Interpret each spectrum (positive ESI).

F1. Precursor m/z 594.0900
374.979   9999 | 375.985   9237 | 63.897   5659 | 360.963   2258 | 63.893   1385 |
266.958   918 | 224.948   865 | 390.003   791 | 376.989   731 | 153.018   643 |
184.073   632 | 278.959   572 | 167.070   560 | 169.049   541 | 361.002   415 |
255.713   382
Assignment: Reads as inorganic or metal-containing ion. Retention time: 116 s.

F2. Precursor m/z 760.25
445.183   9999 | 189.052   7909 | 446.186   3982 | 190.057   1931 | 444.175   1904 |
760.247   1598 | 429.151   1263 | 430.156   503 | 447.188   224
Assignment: Tentative composition C35H44NaO17+. What was isolated is the M+1 isotope of that ion. Retention time: 120 s.

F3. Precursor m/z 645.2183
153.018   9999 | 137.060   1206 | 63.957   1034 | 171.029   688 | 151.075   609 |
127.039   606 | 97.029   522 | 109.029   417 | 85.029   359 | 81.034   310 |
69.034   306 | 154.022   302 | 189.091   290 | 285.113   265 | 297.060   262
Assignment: Fragments with one fitting formula: 127.039 C6H7O3+, 97.029 C5H5O2+. Retention time: 134 s.

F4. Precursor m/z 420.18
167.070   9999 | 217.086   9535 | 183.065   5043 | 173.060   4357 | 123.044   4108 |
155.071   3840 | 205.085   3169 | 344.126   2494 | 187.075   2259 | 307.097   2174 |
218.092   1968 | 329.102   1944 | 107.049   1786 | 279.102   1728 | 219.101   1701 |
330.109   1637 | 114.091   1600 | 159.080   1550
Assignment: Fragments with one fitting formula: 155.071 C8H11O3+, 123.044 C7H7O2+, 114.091 C6H12NO+, 107.049 C7H7O+. Retention time: 126 s.

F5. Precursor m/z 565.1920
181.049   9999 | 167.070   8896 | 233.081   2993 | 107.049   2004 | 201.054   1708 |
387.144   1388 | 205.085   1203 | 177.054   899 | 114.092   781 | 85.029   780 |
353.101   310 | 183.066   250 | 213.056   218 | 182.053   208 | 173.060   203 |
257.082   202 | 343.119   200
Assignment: Fragments with one fitting formula: 114.092 C6H12NO+, 107.049 C7H7O+, 85.029 C4H5O2+. Retention time: 131 s.

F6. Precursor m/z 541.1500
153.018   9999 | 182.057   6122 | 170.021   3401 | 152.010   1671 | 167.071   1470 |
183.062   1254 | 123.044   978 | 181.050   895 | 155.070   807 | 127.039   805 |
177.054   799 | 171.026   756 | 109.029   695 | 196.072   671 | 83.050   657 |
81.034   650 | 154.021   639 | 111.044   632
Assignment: Fragments with one fitting formula: 127.039 C6H7O3+, 123.044 C7H7O2+, 111.044 C6H7O2+, 109.029 C6H5O2+, 83.050 C5H7O+, 81.034 C5H5O+. Retention time: 93 s.

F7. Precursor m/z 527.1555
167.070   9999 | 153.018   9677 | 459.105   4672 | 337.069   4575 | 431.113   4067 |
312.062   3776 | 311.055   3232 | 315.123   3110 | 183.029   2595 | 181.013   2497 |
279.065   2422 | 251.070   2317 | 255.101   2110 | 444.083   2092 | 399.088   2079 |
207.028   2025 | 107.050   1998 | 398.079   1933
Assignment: Fragments with one fitting formula: 107.050 C7H7O+. Retention time: 126 s.

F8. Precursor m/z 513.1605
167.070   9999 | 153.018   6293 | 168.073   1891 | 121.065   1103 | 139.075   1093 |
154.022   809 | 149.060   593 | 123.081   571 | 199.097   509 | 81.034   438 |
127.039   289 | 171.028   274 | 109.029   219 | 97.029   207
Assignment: Fragments with one fitting formula: 123.081 C8H11O+, 121.065 C8H9O+. Retention time: 95 s.

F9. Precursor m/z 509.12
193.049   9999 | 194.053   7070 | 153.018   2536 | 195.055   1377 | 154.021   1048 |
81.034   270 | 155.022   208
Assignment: Tentative composition C23H23O13+. Likely class: Organooxygen compounds. What was isolated is the M+2 isotope of that ion. Retention time: 117 s.

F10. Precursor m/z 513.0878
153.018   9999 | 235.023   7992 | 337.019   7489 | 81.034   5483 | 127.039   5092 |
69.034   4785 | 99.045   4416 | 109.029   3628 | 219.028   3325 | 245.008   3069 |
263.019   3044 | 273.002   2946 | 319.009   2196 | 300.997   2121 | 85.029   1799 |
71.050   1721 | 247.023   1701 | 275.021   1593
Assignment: Fragments with one fitting formula: 127.039 C6H7O3+, 109.029 C6H5O2+, 99.045 C5H7O2+, 85.029 C4H5O2+, 81.034 C5H5O+, 71.050 C4H7O+, 69.034 C4H5O+. Retention time: 89 s.

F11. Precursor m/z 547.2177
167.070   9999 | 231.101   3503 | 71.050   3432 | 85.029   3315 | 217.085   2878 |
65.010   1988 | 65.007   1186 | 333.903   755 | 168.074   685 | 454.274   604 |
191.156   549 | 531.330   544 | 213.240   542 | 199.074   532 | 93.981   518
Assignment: Fragments with one fitting formula: 85.029 C4H5O2+, 71.050 C4H7O+. Retention time: 91 s.

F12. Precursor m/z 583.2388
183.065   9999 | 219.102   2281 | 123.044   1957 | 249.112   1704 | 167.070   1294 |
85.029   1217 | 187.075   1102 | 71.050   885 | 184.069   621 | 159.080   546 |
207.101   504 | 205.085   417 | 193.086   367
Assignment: Fragments with one fitting formula: 123.044 C7H7O2+, 85.029 C4H5O2+, 71.050 C4H7O+. Retention time: 90 s.

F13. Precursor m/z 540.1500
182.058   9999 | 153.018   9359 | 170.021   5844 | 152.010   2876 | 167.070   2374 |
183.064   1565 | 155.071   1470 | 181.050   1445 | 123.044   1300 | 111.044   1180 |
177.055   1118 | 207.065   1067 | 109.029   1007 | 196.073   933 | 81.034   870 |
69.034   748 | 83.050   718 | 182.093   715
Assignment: Fragments with one fitting formula: 155.071 C8H11O3+, 123.044 C7H7O2+, 111.044 C6H7O2+, 109.029 C6H5O2+, 83.050 C5H7O+, 81.034 C5H5O+, 69.034 C4H5O+. Retention time: 93 s.

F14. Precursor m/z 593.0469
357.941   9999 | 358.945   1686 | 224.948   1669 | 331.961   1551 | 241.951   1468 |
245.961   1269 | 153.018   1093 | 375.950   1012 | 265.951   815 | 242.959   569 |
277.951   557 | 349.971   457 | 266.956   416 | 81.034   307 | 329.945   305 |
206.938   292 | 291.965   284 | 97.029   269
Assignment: Reads as inorganic or metal-containing ion. Retention time: 88 s.

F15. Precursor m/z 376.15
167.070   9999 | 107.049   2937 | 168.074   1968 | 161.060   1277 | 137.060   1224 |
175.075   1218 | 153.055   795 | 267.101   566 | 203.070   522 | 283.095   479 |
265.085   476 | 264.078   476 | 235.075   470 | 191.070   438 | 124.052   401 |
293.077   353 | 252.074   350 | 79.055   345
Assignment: Fragments with one fitting formula: 153.055 C8H9O3+, 107.049 C7H7O+. Retention time: 102 s.

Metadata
Sample origin: Euphorbiaceae
Acquired on: Q-Exactive Plus
Preparation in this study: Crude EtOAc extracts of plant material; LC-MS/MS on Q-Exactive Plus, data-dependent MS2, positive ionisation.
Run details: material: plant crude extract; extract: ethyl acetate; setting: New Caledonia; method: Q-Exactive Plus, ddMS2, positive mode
Dataset: New Caledonian Euphorbiaceae part2
